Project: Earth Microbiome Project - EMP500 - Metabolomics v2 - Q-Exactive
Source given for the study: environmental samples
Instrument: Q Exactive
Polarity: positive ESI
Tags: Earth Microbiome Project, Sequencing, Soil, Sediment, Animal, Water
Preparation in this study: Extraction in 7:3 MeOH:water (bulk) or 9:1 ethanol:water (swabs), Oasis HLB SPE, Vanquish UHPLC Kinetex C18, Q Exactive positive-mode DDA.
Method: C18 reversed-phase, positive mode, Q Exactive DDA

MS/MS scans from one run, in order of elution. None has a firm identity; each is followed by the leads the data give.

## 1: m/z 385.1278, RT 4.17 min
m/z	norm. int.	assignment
55.055	15	C4H7+
67.055	8	C5H7+
79.054	24	C6H7+
81.070	36	C6H9+
83.086	9	C6H11+
95.085	38	C7H11+
97.101	26	C7H13+
105.070	11	C8H9+
107.085	14	C8H11+
123.080	100	C8H11O+
125.096	23	C8H13O+
141.091	24	C8H13O2+
151.075	21	C9H11O2+
153.054	16	C8H9O3+
169.086	11	C9H13O3+
187.097	24	C9H15O4+
199.133	8
295.096	7	C18H15O4+ loss of C3H6O3
307.097	7	C19H15O4+ loss of C2H6O3
323.091	19	C19H15O5+ loss of C2H6O2
355.117	7	C20H19O6+ loss of CH2O
385.128	11	C21H21O7+ precursor
Call: The ion is C21H21O7+. This scan alone may not settle the call.

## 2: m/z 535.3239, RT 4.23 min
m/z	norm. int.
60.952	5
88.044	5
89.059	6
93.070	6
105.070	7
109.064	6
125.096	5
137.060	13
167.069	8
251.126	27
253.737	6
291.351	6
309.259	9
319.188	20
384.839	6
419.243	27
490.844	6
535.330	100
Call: Small ions: 137.060 C8H9O2+, 125.096 C8H13O+, 105.070 C8H9+, 93.070 C7H9+, 89.059 C4H9O2+.

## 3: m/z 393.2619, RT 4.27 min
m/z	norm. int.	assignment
69.034	21	C4H5O+
85.065	26	C5H9O+
95.085	18	C7H11+
99.044	29	C5H7O2+
99.080	19	C6H11O+
107.086	37	C8H11+
109.065	26	C7H9O+
109.101	20	C8H13+
121.101	24	C9H13+
123.080	26	C8H11O+
125.096	100	C8H13O+
127.075	19	C7H11O2+
127.112	23	C8H15O+
133.101	19	C10H13+
149.096	18	C10H13O+
161.096	19	C11H13O+
163.112	24	C11H15O+
165.091	19	C10H13O2+
205.122	19	C13H17O2+
357.244	21
375.255	20
393.265	95	C23H37O5+ precursor
Call: Tentative composition C23H37O5+. Another ion of the same compound would help confirm this.

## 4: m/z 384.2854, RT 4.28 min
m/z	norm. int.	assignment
57.045	5	C2H5N2+
74.071	100
81.034	3
83.086	4
95.049	3
97.101	2
109.101	2
111.044	2
125.096	2
149.096	2
153.127	3
163.112	5	C11H15O+
181.122	4
191.106	3
193.122	6	C12H17O2+
211.133	7	C12H19O3+
223.133	4
252.107	3
275.201	5	C18H27O2+
293.211	31	C18H29O3+ loss of C2H9N3O
311.222	8	C18H31O4+ loss of C2H7N3
384.286	49	C20H38N3O4+ precursor
Call: Tentative composition C20H38N3O4+.

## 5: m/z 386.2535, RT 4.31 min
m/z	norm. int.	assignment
74.072	25
99.044	51	C5H7O2+
107.085	12	C8H11+
123.080	18	C8H11O+
125.096	60	C8H13O+
137.060	13	C8H9O2+
149.096	29	C10H13O+
167.107	19	C10H15O2+
171.117	15	C13H15+
177.128	12	C12H17O+
183.101	28	C10H15O3+
189.127	26	C13H17O+
195.102	15	C11H15O3+
209.117	17	C12H17O3+
223.132	29	C13H19O3+
265.086	11
293.174	22	C17H25O4+ loss of C3H11NO2
297.185	16	C20H25O2+ loss of H11NO4
309.112	13
315.196	30	C20H27O3+ loss of H9NO3
333.206	83	C20H29O4+ loss of 2 H2O + NH3
351.216	100	C20H31O5+ loss of H2O + NH3
Call: Tentative composition C20H36NO6+.

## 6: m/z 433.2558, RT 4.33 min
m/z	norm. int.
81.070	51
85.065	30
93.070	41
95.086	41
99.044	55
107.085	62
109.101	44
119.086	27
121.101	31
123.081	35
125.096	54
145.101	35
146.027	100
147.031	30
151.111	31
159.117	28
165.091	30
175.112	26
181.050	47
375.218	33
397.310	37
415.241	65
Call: Small ions: 165.091 C10H13O2+, 159.117 C12H15+, 145.101 C11H13+, 125.096 C8H13O+, 123.081 C8H11O+, 121.101 C9H13+, 119.086 C9H11+, 109.101 C8H13+, 107.085 C8H11+, 99.044 C5H7O2+, 95.086 C7H11+, 93.070 C7H9+, 85.065 C5H9O+, 81.070 C6H9+.

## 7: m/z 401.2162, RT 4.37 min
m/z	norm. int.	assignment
55.055	30	C4H7+
67.054	9	C5H7+
69.070	16	C5H9+
72.081	6
79.054	6	C6H7+
81.070	6	C6H9+
83.086	100	C6H11+
93.070	6	C7H9+
97.101	57	C7H13+
107.085	14	C8H11+
111.080	45	C7H11O+
125.096	66	C8H13O+
129.091	6	C7H13O2+
135.080	5	C9H11O+
139.075	8	C8H11O2+
157.086	18	C8H13O3+
171.101	8	C9H15O3+
175.096	47	C8H15O4+
189.112	38	C9H17O4+
213.112	13	C11H17O4+
227.127	15	C12H19O4+
401.218	34	C20H33O8+ precursor
Call: Tentative composition C20H33O8+.

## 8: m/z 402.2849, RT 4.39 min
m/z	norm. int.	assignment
55.055	32	C4H7+
67.054	12	C5H7+
69.070	21	C5H9+
71.086	12	C5H11+
79.054	14	C6H7+
83.086	100	C6H11+
84.089	38
93.070	12	C7H9+
97.101	68	C7H13+
98.104	24
99.080	18	C6H11O+
107.085	14	C8H11+
111.080	37	C7H11O+
112.083	18
125.096	74	C8H13O+
126.099	35
175.096	32	C8H15O4+
176.100	22
189.112	42	C9H17O4+
190.115	21
228.131	16
294.242	81	C18H32NO2+
Call: Tentative composition C21H40NO6+.

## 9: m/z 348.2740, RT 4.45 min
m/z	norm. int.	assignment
67.055	34	C5H7+
69.070	17	C5H9+
70.066	23
71.049	19	C4H7O+
81.070	20	C6H9+
82.075	16
83.049	17	C5H7O+
95.085	41	C7H11+
107.085	22	C8H11+
109.065	19	C7H9O+
109.101	42	C8H13+
119.086	22	C9H11+
121.065	21	C8H9O+
125.096	27	C8H13O+
155.106	35	C9H15O2+
167.106	15	C10H15O2+
173.118	100	C9H17O3+
232.101	20
302.187	18
330.175	19
330.211	18
331.189	20
Call: Tentative composition C18H38NO5+.

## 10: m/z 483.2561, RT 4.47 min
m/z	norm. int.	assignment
59.050	5	C3H7O+
70.065	6
80.023	10
81.070	3
95.086	3
99.044	4	C5H7O2+
101.060	4	C5H9O2+
104.107	4
123.042	100	C5H8NaO2+
125.096	5	C8H13O+
125.860	3
167.068	17	C7H12NaO3+
198.128	9
210.128	4
267.120	10	C12H20NaO5+
317.066	5
321.847	3
323.147	4
369.217	4
386.245	4
394.272	4
483.254	68	C23H40NaO9+ precursor
Call: Tentative composition C23H40NaO9+. Another ion of the same compound would help confirm this.

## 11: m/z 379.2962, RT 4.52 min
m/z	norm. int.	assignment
69.045	10	C3H5N2+
72.081	52	C4H10N+
81.070	15	C6H9+
93.070	16	C7H9+
95.085	21	C7H11+
99.044	13	C5H7O2+
107.085	15	C8H11+
109.101	16	C8H13+
119.085	14	C9H11+
121.101	11	C9H13+
123.080	9	C8H11O+
125.096	16	C8H13O+
127.112	16	C8H15O+
133.101	12	C10H13+
147.117	11	C11H15+
155.107	11	C9H15O2+
161.096	9	C11H13O+
209.117	22	C12H17O3+
344.259	14
361.284	21	C22H37N2O2+ loss of H2O
362.269	16	C22H36NO3+ loss of NH3
379.295	100	C22H39N2O3+ precursor
Call: Tentative composition C22H39N2O3+. This scan alone may not settle the call.

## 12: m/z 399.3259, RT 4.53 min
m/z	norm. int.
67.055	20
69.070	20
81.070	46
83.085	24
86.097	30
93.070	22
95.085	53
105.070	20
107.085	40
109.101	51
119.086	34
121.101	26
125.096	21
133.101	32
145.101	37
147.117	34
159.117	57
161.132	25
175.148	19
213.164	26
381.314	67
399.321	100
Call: Small ions: 161.132 C12H17+, 159.117 C12H15+, 147.117 C11H15+, 145.101 C11H13+, 133.101 C10H13+, 125.096 C8H13O+, 121.101 C9H13+, 119.086 C9H11+, 109.101 C8H13+, 107.085 C8H11+, 105.070 C8H9+, 95.085 C7H11+, 93.070 C7H9+, 86.097 C5H12N+, 83.085 C6H11+, 81.070 C6H9+, 69.070 C5H9+, 67.055 C5H7+.

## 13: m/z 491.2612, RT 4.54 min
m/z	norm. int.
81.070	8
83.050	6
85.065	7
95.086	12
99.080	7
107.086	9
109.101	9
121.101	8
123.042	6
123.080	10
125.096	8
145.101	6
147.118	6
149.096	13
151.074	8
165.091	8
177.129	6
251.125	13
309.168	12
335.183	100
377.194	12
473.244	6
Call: Small ions: 165.091 C10H13O2+, 149.096 C10H13O+, 145.101 C11H13+, 125.096 C8H13O+, 123.080 C8H11O+, 121.101 C9H13+, 109.101 C8H13+, 107.086 C8H11+, 99.080 C6H11O+, 95.086 C7H11+, 85.065 C5H9O+, 83.050 C5H7O+, 81.070 C6H9+. Formula candidates: C25H40NaO8+ 0.28.

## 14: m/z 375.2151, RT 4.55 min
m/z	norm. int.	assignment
71.050	6	C4H7O+
81.070	6	C6H9+
93.070	5	C7H9+
95.049	5	C6H7O+
95.086	5	C7H11+
99.044	10	C5H7O2+
107.086	6	C8H11+
109.065	7	C7H9O+
123.080	8	C8H11O+
125.096	6	C8H13O+
127.112	7	C8H15O+
135.080	6	C9H11O+
145.101	5	C11H13+
147.117	5	C11H15+
149.096	5	C10H13O+
155.106	5	C9H15O2+
161.096	5	C11H13O+
163.112	8	C11H15O+
205.122	12	C13H17O2+
357.205	15	C22H29O4+ loss of H2O
357.245	7
375.215	100	C22H31O5+ precursor
Call: Tentative composition C22H31O5+. This scan alone may not settle the call.

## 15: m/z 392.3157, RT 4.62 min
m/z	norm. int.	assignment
81.070	17	C6H9+
95.085	18	C7H11+
107.085	13	C8H11+
109.101	16	C8H13+
119.085	9	C9H11+
121.101	15	C9H13+
133.101	11	C10H13+
135.117	16	C10H15+
147.117	19	C11H15+
149.132	16	C11H17+
161.132	17	C12H17+
163.148	11	C12H19+
175.148	11	C13H19+
201.164	9	C15H21+
215.179	17	C16H23+
221.153	10	C14H21O2+
247.169	14	C16H23O2+
261.185	10	C17H25O2+
339.268	9	C24H35O+ loss of 2 H2O + NH3
357.279	87	C24H37O2+ loss of H2O + NH3
374.305	100	C24H40NO2+ loss of H2O
392.315	24	C24H42NO3+ precursor
Call: Tentatively CC(CCC(=O)O)C1CCC2C3C(O)CC4CC(N)CCC4(C)C3CCC12C or a related isomer (C24H41NO3, [M+H]+). Class: Steroids and steroid derivatives.
Structure candidates for C24H41NO3 [M+H]+, most likely first: 12% CC(CCC(=O)O)C1CCC2C3C(O)CC4CC(N)CCC4(C)C3CCC12C; 8% CC(CCC(=O)O)C1CCC2C3CCC4CC(N)CCC4(C)C3CC(O)C12C; 80% something else

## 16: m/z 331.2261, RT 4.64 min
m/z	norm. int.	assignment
81.070	19	C6H9+
85.065	8	C5H9O+
95.085	11	C7H11+
107.086	10	C8H11+
131.086	8	C10H11+
145.101	8	C11H13+
147.117	8	C11H15+
149.096	7	C10H13O+
157.101	9	C12H13+
159.080	32	C11H11O+
159.117	12	C12H15+
161.096	8	C11H13O+
175.112	10	C12H15O+
203.106	38	C13H15O2+
239.143	8
267.174	13	C19H23O+ loss of C2H8O2
271.205	7	C19H27O+ loss of C2H4O2
285.148	13
295.206	11	C21H27O+ loss of 2 H2O
313.180	45
313.216	20	C21H29O2+ loss of H2O
331.228	100	C21H31O3+ precursor
Call: Tentative composition C21H31O3+. May be an in-source fragment.

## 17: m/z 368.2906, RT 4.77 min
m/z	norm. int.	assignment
57.045	5	C2H5N2+
67.054	4
71.086	5	C5H11+
74.071	100
81.070	5	C6H9+
93.070	4
95.085	5	C7H11+
99.080	6	C6H11O+
105.070	4
107.085	4	C8H11+
109.101	5	C8H13+
121.064	4
121.101	3
125.096	3
133.101	4
135.117	3
147.117	4	C11H15+
151.112	15	C10H15O+
161.132	4
277.216	24	C18H29O2+ loss of C2H9N3O
295.227	84	C18H31O3+ loss of C2H7N3
368.291	47	C20H38N3O3+ precursor
Call: Tentative composition C20H38N3O3+.
Structure candidates for C20H37N3O3 [M+H]+, most likely first: 24% C=C(CCCO)C1CCC(C)(O)C2CCC(O)(CCNC(=N)NC)C2C1; 76% something else

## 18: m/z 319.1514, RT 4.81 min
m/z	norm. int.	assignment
81.070	3	C6H9+
93.070	3	C7H9+
95.085	3	C7H11+
105.070	2	C8H9+
107.086	4	C8H11+
109.101	2	C8H13+
119.086	2	C9H11+
121.101	3	C9H13+
133.101	3	C10H13+
135.080	2	C9H11O+
147.117	2	C11H15+
149.096	2	C10H13O+
159.117	2	C12H15+
163.075	4	C10H11O2+
165.091	2	C10H13O2+
197.115	12	C9H18NaO3+
255.210	2
273.221	3
283.206	2
301.179	2
301.216	4
319.152	100	C16H24NaO5+ precursor
Call: Tentative composition C16H24NaO5+.

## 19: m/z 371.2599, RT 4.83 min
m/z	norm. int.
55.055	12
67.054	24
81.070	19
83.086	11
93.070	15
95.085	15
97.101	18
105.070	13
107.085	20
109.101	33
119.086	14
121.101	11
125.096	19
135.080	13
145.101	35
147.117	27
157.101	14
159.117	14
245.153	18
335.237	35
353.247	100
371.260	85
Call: Small ions: 159.117 C12H15+, 157.101 C12H13+, 147.117 C11H15+, 145.101 C11H13+, 135.080 C9H11O+, 125.096 C8H13O+, 121.101 C9H13+, 119.086 C9H11+, 109.101 C8H13+, 107.085 C8H11+, 105.070 C8H9+, 97.101 C7H13+, 95.085 C7H11+, 93.070 C7H9+, 83.086 C6H11+, 81.070 C6H9+, 67.054 C5H7+, 55.055 C4H7+.

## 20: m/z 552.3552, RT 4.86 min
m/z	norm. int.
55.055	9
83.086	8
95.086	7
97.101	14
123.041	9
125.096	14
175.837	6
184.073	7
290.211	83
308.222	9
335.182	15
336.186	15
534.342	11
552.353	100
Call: Small ions: 125.096 C8H13O+, 97.101 C7H13+, 83.086 C6H11+.

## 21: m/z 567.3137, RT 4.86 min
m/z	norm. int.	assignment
59.049	6	C3H7O+
65.955	4
73.877	4
111.041	5	C4H8NaO2+
123.042	15	C5H8NaO2+
125.096	4
167.068	13	C7H12NaO3+
233.115	11	C12H18NaO3+
251.125	100	C12H20NaO4+
251.149	7	C11H23O6+
265.141	11	C13H22NaO4+
293.136	15	C14H22NaO5+
309.167	5	C15H26NaO5+
313.659	4
351.179	12	C19H27O6+
408.765	4
567.311	6	C28H48NaO10+ precursor
Call: Tentative composition C28H48NaO10+.

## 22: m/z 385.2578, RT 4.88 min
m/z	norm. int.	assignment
55.055	45	C4H7+
67.055	28	C5H7+
79.054	27	C6H7+
81.070	71	C6H9+
83.086	49	C6H11+
93.070	25	C7H9+
95.086	23	C7H11+
97.101	60	C7H13+
105.033	34	C7H5O+
107.086	39	C8H11+
109.101	19	C8H13+
111.080	14	C7H11O+
123.117	100	C9H15+
125.096	48	C8H13O+
133.101	47	C10H13+
145.101	13	C11H13+
149.060	77	C9H9O2+
151.112	16	C10H15O+
187.133	41	C10H19O3+
199.132	14	C11H19O3+
293.210	19	C18H29O3+ loss of C3H8O3
385.255	48	C21H37O6+ precursor
Call: Tentative composition C21H37O6+.
